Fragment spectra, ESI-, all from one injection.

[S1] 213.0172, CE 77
94.9250 [100%], 129.0194 [99%] C5H5O4- (loss of CH5ClO2), 87.0088 [91%] C3H3O3- (loss of C3H7ClO3), 99.0088 [53%] C4H3O3- (loss of C2H7ClO3), 213.0172 [49%] C6H10ClO6- (precursor),
177.0403 [37%] C6H9O6- (loss of HCl), 61.9884 [29%], 197.9919 [28%], 117.0197 [26%] C4H5O4- (loss of C2H5ClO2), 92.9281 [25%],
96.9223 [24%], 71.0139 [20%] C3H3O2- (loss of C3H7ClO4), 59.0138 [20%] C2H3O2- (loss of C4H7ClO4), 141.0195 [16%] C6H5O4- (loss of H5ClO2), 120.9604 [16%],
169.0415 [15%], 159.0303 [14%] C6H7O5- (loss of H3ClO), 170.9375 [12%], 63.9927 [12%], 89.0243 [12%] C3H5O3- (loss of C3H5ClO3),
72.9934 [9%] C2HO3- (loss of C4H9ClO3), 169.0756 [8%]
ID: Ion formula C6H10ClO6-; adduct and structure open. Estimated probability 0.99. Eluted at 194 s.

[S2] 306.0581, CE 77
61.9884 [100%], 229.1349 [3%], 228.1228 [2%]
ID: Formula candidates: C9H12N3O9- (score 0.80, explains 73%); C15H10F2NO4- (score 0.17, explains 73%). Eluted at 198 s.

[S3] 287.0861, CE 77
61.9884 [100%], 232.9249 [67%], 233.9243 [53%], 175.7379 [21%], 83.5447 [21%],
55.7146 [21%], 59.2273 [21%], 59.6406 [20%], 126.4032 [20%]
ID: Ion formula probably C15H15N2O2S-. This ion alone may not settle the call. Much of the strong signal is not assigned to this ion. The spectrum may be mixed. Eluted at 205 s.

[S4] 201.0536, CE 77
59.0139 [100%] C2H3O2- (loss of C4H11ClO3), 61.9884 [24%], 135.9454 [15%], 157.0773 [14%], 92.9283 [10%],
94.9252 [9%], 157.0359 [8%], 170.9085 [5%], 165.8379 [5%], 54.9245 [4%],
134.0500 [4%], 131.9777 [3%], 137.9359 [3%]
ID: Ion formula probably C6H14ClO5-. This ion alone may not settle the call. Estimated probability 0.60. Eluted at 196 s.

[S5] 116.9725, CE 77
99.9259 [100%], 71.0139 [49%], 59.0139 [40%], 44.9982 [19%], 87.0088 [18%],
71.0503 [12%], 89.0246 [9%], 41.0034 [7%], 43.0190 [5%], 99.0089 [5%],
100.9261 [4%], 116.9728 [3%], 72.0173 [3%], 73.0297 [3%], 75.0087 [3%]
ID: No confident match or formula. The spectrum may be mixed. Eluted at 193 s.

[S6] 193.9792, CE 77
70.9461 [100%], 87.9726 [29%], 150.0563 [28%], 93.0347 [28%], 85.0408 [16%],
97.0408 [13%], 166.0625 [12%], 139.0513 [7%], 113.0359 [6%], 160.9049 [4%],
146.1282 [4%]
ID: Not annotated. Eluted at 201 s.

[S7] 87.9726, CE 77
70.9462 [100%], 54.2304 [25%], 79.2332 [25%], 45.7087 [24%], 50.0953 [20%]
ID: Reads as inorganic or metal-containing ion. A better scan would help confirm this. Estimated probability 0.78. Eluted at 206 s.

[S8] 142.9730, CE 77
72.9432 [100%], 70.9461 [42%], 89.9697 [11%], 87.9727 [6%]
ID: Reads as inorganic or metal-containing ion. Estimated probability 0.80. Eluted at 204 s.

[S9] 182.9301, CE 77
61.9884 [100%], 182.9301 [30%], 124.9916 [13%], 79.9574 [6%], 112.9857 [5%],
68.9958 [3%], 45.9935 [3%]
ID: Reads as inorganic or metal-containing ion. A better scan would help confirm this. Estimated probability 0.78. Eluted at 196 s.

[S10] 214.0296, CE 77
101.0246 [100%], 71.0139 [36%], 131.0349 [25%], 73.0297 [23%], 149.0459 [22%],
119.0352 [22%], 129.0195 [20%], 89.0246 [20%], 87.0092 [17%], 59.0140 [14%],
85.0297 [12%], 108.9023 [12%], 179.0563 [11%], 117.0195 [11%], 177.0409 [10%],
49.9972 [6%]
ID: Low-mass fragments fit 101.0246 C4H5O3-, 87.0092 C3H3O3-, 85.0297 C4H5O2-, 73.0297 C3H5O2-, 71.0139 C3H3O2-, 59.0140 C2H3O2-. The spectrum may be mixed. Eluted at 200 s.

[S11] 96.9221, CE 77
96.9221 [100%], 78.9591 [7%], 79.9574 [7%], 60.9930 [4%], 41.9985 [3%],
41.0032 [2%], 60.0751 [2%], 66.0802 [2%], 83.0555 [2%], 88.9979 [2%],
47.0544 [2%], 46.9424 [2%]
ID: Reads as inorganic or metal-containing ion. Estimated probability 0.80. Eluted at 198 s.

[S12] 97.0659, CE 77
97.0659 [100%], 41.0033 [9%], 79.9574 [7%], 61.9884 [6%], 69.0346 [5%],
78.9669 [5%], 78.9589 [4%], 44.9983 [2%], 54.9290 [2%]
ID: Ion formula probably C6H9O-. Eluted at 193 s.

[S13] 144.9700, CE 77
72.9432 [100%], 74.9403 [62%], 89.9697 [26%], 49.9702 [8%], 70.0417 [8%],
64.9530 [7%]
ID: Reads as inorganic or metal-containing ion. Estimated probability 0.80. Eluted at 202 s.

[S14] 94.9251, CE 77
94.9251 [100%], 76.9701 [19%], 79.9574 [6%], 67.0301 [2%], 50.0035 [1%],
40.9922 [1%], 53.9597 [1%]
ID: Reads as inorganic or metal-containing ion. Estimated probability 0.80. Eluted at 195 s.

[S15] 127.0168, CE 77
100.0041 [100%] C3H2NO3- (loss of HCN), 55.0191 [69%] C3H3O- (loss of CN2O2), 41.9986 [68%] CNO- (loss of C3H3NO2), 81.9532 [50%], 96.9768 [34%],
79.9576 [26%], 59.0141 [20%] C2H3O2- (loss of C2N2O), 107.1268 [17%], 80.8775 [16%]
ID: Ion C4H3N2O3-, likely [M-H]- of C4H4N2O3; structure open. Estimated probability 0.74. Eluted at 198 s.

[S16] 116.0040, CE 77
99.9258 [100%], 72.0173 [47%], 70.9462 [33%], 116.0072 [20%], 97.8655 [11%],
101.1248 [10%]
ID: Reads as inorganic or metal-containing ion. Estimated probability 0.65. Eluted at 199 s.

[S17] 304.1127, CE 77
61.9706 [100%], 61.9883 [17%], 92.9282 [13%], 227.1192 [9%] C14H15N2O- (loss of CH3NOS), 157.0773 [7%] C10H9N2- (loss of C5H9NO2S),
94.9252 [6%], 63.9626 [6%], 117.0349 [5%] C8H5O- (loss of C7H13N3OS), 59.0138 [5%] C2H3O2-, 143.0652 [4%],
156.0694 [4%], 126.9053 [4%], 59.8962 [3%], 57.9757 [3%], 188.8167 [3%],
188.8047 [3%], 56.0539 [3%]
ID: Ion formula probably C15H18N3O2S-. Estimated probability 0.84. Eluted at 194 s.

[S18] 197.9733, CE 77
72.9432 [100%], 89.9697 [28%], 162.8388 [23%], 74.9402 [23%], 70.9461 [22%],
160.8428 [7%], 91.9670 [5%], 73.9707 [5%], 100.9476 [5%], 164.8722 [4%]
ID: Reads as inorganic or metal-containing ion. Estimated probability 0.80. Eluted at 206 s.

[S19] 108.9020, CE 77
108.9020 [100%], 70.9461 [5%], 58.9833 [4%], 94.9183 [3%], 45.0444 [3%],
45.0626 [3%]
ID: Reads as inorganic or metal-containing ion. Estimated probability 0.65. Eluted at 198 s.

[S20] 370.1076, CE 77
61.9884 [100%], 79.9634 [52%], 63.9447 [18%], 127.0879 [9%] C6H11N2O-, 245.1299 [3%],
63.9626 [3%]
ID: Ion formula probably C15H20N3O6S-. A better scan would help confirm this. Estimated probability 0.76. Eluted at 196 s.

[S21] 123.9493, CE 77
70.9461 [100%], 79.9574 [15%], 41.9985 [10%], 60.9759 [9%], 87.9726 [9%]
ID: Reads as inorganic or metal-containing ion. Estimated probability 0.80. Eluted at 204 s.

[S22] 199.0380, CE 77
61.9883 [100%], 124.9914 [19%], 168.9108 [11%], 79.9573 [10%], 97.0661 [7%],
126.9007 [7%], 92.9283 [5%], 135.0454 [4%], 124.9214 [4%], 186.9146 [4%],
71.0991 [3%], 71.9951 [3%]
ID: Ion formula probably C6H12ClO5-. This ion alone may not settle the call. Much of the strong signal is not assigned to this ion. Eluted at 195 s.

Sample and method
Sample origin: Mus musculus
Acquired on: Thermo orbitrap exploris 240
Time: 2 h
Genotype: MBC knockout
Material: differentiated brown adipocytes
Treatment: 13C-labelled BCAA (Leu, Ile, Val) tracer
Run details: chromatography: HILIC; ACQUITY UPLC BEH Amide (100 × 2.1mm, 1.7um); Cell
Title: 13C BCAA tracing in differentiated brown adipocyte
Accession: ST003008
